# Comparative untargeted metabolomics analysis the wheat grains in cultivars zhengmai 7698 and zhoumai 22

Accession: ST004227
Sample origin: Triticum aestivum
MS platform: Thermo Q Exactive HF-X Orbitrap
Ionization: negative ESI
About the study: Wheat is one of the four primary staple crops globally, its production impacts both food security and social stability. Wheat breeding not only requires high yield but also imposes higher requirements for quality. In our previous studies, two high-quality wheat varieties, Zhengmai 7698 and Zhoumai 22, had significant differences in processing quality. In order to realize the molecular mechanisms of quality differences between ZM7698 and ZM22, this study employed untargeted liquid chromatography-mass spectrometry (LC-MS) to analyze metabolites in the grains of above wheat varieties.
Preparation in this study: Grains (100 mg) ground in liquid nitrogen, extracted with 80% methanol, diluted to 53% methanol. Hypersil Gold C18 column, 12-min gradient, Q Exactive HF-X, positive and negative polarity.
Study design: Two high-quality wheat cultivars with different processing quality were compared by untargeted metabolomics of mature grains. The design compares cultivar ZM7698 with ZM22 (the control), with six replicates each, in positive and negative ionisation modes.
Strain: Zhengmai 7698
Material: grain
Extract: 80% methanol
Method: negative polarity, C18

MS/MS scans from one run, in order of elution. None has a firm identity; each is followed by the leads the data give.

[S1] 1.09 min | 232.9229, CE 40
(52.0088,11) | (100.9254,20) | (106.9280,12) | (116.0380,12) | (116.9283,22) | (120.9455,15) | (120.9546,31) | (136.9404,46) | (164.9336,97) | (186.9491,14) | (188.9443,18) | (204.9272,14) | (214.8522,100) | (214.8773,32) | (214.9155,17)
Reads as inorganic or metal-containing ion. The spectrum may be mixed.

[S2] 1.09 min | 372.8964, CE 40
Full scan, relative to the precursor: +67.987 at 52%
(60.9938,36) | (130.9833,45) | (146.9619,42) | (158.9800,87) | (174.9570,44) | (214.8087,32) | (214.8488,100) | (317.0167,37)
Reads as inorganic or metal-containing ion.

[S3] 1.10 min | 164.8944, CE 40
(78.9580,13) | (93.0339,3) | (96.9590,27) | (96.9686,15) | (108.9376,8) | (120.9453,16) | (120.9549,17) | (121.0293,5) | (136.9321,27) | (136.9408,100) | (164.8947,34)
Reads as inorganic or metal-containing ion. The spectrum may be mixed.

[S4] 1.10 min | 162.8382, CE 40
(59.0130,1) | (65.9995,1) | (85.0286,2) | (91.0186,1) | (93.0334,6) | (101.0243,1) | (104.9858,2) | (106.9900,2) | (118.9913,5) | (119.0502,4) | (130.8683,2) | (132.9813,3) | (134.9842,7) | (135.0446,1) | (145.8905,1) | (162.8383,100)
Not annotated.

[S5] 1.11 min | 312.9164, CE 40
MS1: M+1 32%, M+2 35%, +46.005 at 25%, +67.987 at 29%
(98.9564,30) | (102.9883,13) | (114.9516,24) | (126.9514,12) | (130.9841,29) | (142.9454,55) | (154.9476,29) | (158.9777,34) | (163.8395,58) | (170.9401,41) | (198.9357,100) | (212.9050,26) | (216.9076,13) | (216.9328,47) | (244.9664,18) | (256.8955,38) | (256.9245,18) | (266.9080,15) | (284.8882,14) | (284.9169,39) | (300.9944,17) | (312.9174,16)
Reads as inorganic or metal-containing ion.

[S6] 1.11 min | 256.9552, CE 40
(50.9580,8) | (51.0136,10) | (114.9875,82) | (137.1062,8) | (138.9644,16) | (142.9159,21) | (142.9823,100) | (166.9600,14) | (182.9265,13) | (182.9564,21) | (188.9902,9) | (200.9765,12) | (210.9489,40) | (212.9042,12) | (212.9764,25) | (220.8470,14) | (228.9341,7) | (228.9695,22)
Reads as inorganic or metal-containing ion. The spectrum may be mixed.

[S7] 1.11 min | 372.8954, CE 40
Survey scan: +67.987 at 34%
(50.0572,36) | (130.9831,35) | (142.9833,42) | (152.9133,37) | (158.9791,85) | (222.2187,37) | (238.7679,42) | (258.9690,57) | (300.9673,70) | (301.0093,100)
Reads as inorganic or metal-containing ion.

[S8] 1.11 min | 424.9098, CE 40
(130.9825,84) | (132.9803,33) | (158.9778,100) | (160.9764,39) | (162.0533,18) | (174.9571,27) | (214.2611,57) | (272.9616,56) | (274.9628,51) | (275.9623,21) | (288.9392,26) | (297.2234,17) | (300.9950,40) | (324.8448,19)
Reads as inorganic or metal-containing ion. The spectrum may be mixed.
